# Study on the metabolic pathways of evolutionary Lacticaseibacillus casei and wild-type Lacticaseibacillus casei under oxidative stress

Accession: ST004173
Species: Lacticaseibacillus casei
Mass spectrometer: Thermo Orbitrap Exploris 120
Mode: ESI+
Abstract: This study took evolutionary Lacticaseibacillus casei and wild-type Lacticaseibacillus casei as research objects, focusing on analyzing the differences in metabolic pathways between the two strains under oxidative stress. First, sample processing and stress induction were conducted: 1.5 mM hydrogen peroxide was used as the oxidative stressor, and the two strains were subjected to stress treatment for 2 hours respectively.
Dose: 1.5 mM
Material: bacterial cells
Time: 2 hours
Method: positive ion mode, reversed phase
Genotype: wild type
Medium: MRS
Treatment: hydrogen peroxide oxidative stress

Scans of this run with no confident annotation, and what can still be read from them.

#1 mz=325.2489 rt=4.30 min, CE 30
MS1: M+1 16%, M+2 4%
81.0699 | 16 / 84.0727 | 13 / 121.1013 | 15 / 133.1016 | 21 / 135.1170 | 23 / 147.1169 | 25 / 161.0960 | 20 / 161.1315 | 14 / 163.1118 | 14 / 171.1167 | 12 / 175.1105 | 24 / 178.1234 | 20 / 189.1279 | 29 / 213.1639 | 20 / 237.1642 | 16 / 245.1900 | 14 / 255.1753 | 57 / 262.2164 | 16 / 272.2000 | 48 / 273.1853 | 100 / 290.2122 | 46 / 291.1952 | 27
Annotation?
Mass differences fit H2O + NH3 to 290.2122. Ion formula probably C18H33N2O3+. This ion alone may not settle the call.

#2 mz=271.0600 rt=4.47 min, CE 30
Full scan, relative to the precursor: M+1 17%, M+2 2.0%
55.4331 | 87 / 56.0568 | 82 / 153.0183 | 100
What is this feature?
Composition C15H11O5+; not identified further. This scan alone may not settle the call. Some main peaks are unassigned, so the spectrum may be mixed.

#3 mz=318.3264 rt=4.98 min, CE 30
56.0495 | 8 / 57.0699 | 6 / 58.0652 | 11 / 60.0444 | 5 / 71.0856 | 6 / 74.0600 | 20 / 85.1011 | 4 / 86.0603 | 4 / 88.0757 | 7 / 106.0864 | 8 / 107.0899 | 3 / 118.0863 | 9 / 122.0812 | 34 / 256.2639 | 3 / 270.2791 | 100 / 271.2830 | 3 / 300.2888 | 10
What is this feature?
Small ions: 118.0863 C5H12NO2+, 106.0864 C4H12NO2+, 88.0757 C4H10NO+, 74.0600 C3H8NO+, 71.0856 C5H11+, 58.0652 C3H8N+, 57.0699 C4H9+, 56.0495 C3H6N+. The spectrum may be mixed.

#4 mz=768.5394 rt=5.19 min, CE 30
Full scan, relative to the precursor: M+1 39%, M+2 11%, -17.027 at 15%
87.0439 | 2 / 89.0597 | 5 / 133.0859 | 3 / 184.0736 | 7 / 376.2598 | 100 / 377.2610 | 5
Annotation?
[2M+NH4]+ of C21H33N3O3; best candidate, uncertain: CC(C)(C)C(=O)Nc1cc(NC(=O)C(C)(C)C)cc(NC(=O)C(C)(C)C)c1. This ion alone may not settle the call.

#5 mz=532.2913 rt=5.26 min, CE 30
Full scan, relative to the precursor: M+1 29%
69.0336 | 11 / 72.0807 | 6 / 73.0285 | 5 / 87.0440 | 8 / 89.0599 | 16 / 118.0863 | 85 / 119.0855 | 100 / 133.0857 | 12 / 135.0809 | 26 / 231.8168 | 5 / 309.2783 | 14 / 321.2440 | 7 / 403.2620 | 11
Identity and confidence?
Small ions: 135.0809 C9H11O+, 133.0857 C6H13O3+, 119.0855 C9H11+, 118.0863 C5H12NO2+, 89.0599 C4H9O2+, 87.0440 C4H7O2+, 72.0807 C4H10N+, 69.0336 C4H5O+. Often a marker: 89.0599 (polyethylene glycol unit); isomers are possible. Formula candidates: C29H42NO8+ (91% of fragment height).

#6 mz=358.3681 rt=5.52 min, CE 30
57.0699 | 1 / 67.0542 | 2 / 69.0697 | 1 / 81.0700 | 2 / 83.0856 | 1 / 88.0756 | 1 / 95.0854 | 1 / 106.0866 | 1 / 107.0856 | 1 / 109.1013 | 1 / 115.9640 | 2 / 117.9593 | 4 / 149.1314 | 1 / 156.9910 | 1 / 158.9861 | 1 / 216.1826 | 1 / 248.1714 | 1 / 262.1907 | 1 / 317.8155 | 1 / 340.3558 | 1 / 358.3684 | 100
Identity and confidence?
Ion formula probably C22H48NO2+. This spectrum alone may not be enough to confirm it. The spectrum may be mixed.

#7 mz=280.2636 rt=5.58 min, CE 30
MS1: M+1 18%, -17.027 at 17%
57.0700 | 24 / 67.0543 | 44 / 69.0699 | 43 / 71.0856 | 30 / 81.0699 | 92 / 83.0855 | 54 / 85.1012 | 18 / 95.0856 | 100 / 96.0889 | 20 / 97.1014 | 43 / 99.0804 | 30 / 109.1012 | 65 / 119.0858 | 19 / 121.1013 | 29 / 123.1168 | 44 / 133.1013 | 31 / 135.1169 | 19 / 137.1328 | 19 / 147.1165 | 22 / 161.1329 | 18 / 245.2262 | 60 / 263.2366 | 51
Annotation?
Mass differences fit NH3 to 263.2366, H2O + NH3 to 245.2262. Peaks explained: 109.1012 C8H13+, 95.0856 C7H11+, 81.0699 C6H9+. Composition C18H34NO+; not identified further. Class: Fatty Acyls.

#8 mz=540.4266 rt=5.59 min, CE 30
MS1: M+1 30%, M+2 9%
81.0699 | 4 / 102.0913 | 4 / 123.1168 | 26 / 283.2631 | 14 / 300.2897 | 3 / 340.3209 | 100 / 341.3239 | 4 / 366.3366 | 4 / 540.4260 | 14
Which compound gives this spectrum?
Main product ions: 340.3209 C21H42NO2+, 283.2631 C18H35O2+, 123.1168 C9H15+. Ion C31H58NO6+, likely [M+H]+ of C31H57NO6; structure open. Class: Fatty Acyls.
Candidates for C31H57NO6 [M+H]+, with the chance of each: CCCCCCCCCCCCCCCC(=O)OCCN1C(C)(C)CC(OC(=O)CCC(=O)O)CC1(C)C (in silico) 0.23; not listed 0.77
